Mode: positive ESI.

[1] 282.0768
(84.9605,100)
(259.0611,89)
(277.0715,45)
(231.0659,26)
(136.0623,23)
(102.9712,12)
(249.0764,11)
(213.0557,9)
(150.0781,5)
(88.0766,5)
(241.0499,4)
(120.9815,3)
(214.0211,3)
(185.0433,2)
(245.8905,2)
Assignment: Low-mass fragments fit 150.0781 C6H8N5+, 136.0623 C5H6N5+, 88.0766 C4H10NO+. Commonly read as 136.0623 (protonated adenine), though other structures fit. Observed at 1.0 min.

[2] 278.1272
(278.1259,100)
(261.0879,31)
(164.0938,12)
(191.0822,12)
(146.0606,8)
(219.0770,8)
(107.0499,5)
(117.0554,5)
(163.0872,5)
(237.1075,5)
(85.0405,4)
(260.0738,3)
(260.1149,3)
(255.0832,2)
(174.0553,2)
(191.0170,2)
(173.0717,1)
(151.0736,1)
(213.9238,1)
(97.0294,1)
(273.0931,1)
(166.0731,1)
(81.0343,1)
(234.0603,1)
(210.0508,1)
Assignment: Low-mass fragments fit 164.0938 C7H10N5+, 117.0554 C5H9O3+, 107.0499 C7H7O+. Observed at 1.0 min.

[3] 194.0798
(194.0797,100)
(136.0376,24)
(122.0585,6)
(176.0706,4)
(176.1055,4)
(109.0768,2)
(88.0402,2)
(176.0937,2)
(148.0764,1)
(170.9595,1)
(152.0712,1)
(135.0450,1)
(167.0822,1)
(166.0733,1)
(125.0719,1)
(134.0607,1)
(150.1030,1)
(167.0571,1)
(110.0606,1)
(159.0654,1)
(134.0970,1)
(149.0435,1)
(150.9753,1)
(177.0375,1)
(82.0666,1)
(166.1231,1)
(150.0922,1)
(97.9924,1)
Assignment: Neutral losses: H2O to 176.0706. Ion formula probably C8H13NNaO3+. Observed at 1.0 min.

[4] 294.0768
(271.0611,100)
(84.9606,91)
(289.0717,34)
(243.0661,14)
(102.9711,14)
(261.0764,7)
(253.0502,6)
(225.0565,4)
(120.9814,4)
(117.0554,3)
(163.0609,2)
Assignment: Reads as calcium adduct ion (CaC11H19O5Na+). Observed at 1.0 min.

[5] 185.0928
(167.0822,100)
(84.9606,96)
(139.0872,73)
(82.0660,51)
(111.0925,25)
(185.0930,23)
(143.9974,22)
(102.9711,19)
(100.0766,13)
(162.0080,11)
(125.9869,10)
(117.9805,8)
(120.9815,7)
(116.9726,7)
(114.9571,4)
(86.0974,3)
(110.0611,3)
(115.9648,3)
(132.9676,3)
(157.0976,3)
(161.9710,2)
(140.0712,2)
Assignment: Neutral losses: H2O to 167.0822, CH2O2 to 139.0872, C2H2O3 to 111.0925. Ion C8H13N2O3+, likely [M+H]+ of C8H12N2O3; structure open. Observed at 1.1 min.
Chance of each structure for C8H12N2O3 [M+H]+: 5-(2-oxo-1H-imidazol-3-yl)pentanoic acid, O=C(O)CCCCn1cc[nH]c1=O 0.29; other 0.71

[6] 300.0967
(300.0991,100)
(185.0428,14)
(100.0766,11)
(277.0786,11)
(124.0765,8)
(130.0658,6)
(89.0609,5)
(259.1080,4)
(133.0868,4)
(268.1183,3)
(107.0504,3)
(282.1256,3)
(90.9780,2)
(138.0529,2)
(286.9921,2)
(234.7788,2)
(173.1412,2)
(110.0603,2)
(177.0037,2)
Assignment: Low-mass fragments fit 130.0658 C9H8N+, 124.0765 C7H10NO+, 100.0766 C5H10NO+. Commonly read as 130.0658 (indole methylene), though other structures fit. Observed at 1.1 min.

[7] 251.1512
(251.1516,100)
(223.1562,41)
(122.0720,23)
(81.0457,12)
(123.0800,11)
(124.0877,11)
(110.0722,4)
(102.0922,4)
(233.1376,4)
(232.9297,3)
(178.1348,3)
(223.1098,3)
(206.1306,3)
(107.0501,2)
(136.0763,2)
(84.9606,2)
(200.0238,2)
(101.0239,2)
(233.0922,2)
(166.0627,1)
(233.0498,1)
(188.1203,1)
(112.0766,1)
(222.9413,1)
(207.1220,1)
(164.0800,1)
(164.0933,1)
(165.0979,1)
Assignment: Neutral losses: CO to 223.1562. Ion C12H19N4O2+, likely [M+H]+ of C12H18N4O2; structure open. Observed at 1.1 min.
Chance of each structure for C12H18N4O2 [M+H]+: CC(=CCCO)N(C=O)Cc1cnc(C)nc1N 0.19; CCC(=O)C(C)N(C=O)Cc1cnc(C)nc1N (in silico) 0.09; other 0.72

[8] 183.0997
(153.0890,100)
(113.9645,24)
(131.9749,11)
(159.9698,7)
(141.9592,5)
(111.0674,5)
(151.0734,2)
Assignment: Neutral losses: CH2O to 153.0890. Ion formula probably C6H11N6O+. This spectrum alone may not be enough to confirm it. Observed at 1.1 min.

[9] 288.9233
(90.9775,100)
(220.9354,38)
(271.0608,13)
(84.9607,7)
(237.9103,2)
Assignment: Reads as inorganic or metal-containing ion. Observed at 1.1 min.

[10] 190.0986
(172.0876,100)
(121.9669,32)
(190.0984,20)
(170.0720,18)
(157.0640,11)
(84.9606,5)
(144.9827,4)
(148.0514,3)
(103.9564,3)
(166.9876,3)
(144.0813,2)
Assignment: Neutral losses: H2O to 172.0876. Ion C10H12N3O+, likely [M+H]+ of C10H11N3O; structure open. Observed at 1.1 min.

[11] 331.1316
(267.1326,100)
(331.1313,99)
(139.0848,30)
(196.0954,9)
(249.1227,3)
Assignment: Ion C12H24N2NaO5S+, likely [M+Na]+ of C12H24N2O5S; structure open. Observed at 1.1 min.
Chance of each structure for C12H24N2O5S [M+Na]+: C[S+]([O-])CCNC(=O)CCNC(=O)C(O)C(C)(C)CO (in silico) 0.14; other 0.86

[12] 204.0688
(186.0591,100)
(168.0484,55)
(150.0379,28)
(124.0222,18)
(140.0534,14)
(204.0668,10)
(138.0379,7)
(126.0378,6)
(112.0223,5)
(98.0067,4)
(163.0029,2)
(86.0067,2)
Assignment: Neutral losses: H2O to 186.0591, 2 H2O to 168.0484, 3 H2O to 150.0379, CH2O2 + H2O to 140.0534. Ion formula probably C8H14NO3S+. Observed at 1.2 min.

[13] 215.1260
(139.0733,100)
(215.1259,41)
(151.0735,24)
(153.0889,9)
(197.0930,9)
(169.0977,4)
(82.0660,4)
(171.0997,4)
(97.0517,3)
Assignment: [M+H]+ of C7H14N6O2; a weak lead is 2-N,4-N-bis(methoxymethyl)-1,3,5-triazine-2,4,6-triamine, COCNc1nc(N)nc(NCOC)n1 or something close to it. Observed at 1.2 min.
Chance of each structure for C7H14N6O2 [M+H]+: 2-N,2-N-bis(methoxymethyl)-1,3,5-triazine-2,4,6-triamine, COCN(COC)c1nc(N)nc(N)n1 0.30; 2-N,4-N-bis(methoxymethyl)-1,3,5-triazine-2,4,6-triamine, COCNc1nc(N)nc(NCOC)n1 0.30; other 0.40

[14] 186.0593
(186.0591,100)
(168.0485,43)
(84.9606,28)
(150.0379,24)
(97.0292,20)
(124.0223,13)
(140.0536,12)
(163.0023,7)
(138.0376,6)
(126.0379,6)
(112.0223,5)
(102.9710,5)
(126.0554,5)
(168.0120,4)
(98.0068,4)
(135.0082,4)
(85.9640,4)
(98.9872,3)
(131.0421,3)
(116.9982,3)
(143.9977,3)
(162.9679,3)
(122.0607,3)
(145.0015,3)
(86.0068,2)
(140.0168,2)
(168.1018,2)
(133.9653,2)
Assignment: Neutral losses: H2O to 168.0485, 2 H2O to 150.0379, CH2O2 to 140.0536, C2H4O2 to 126.0379. Ion formula probably C8H12NO2S+. Observed at 1.2 min.
Chance of each structure for C8H11NO2S [M+H]+: 5-(1,3-thiazol-2-yl)pentanoic acid, O=C(O)CCCCc1nccs1 0.10; other 0.90

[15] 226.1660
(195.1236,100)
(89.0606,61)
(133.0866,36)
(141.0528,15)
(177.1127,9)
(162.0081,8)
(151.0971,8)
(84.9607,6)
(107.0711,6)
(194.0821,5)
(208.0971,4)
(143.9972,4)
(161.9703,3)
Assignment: Neutral losses: CH5N to 195.1236. [M+NH4]+ of C9H20O5; best candidate, uncertain: COCCOCCOCCOCCO. Likely class: Organooxygen compounds. Observed at 1.2 min.
Chance of each structure for C9H20O5 [M+NH4]+: COCCOCCOCCOCCO 0.66; other 0.34

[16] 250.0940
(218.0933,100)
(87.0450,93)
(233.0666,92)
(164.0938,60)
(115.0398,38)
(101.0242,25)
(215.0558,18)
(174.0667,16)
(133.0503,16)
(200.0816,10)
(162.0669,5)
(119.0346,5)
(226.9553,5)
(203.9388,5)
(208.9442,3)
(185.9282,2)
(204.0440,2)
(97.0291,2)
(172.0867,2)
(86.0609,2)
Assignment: Neutral losses: C3H2O3 to 164.0938. Low-mass fragments fit 164.0938 C7H10N5+, 115.0398 C5H7O3+, 87.0450 C4H7O2+. Observed at 1.2 min.

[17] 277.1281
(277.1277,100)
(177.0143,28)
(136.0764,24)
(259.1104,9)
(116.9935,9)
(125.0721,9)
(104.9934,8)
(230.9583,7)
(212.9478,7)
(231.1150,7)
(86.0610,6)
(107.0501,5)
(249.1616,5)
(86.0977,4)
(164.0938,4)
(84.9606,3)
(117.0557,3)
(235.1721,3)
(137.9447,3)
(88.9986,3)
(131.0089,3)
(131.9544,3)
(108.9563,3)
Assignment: Low-mass fragments fit 136.0764 C8H10NO+, 125.0721 C6H9N2O+, 86.0610 C4H8NO+. Commonly read as 136.0764 (tyrosine immonium), though other structures fit. Observed at 1.3 min.

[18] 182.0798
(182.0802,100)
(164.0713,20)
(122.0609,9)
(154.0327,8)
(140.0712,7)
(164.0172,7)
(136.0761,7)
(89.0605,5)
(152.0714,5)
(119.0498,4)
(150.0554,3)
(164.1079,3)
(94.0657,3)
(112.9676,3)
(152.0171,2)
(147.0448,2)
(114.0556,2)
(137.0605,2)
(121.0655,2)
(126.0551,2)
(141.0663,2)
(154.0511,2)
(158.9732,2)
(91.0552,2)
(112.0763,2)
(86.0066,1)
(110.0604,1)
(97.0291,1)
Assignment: Ion formula probably C7H13NNaO3+. This spectrum alone may not be enough to confirm it. Observed at 1.3 min.

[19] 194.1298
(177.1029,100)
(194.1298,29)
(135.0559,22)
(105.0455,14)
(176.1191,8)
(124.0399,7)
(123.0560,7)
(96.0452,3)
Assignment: Neutral losses: NH3 to 177.1029, C3H9N to 135.0559. [M+H]+ of C10H15N3O, probably N-(4-aminobutyl)pyridine-2-carboxamide, NCCCCNC(=O)c1ccccn1. Observed at 1.3 min.
Chance of each structure for C10H15N3O [M+H]+: N-(4-aminobutyl)pyridine-2-carboxamide, NCCCCNC(=O)c1ccccn1 0.80; other 0.20

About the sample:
Organisms in the study include: Epicoccum, Bacillus
Acquired on: Q Exactive
Preparation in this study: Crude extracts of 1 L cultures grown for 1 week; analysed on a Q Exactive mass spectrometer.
Study design: Crude extracts of fungal and bacterial strains isolated from citrus trees under high citrus greening (HLB) pressure were profiled by LC-MS. All strains inhibited Liberibacter crescens in vitro. The design has no replicated comparison groups.
Sample metadata: setting: light; material: crude extract of culture; time: 1 week
Data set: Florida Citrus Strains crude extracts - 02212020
Tags: citrus
Accession: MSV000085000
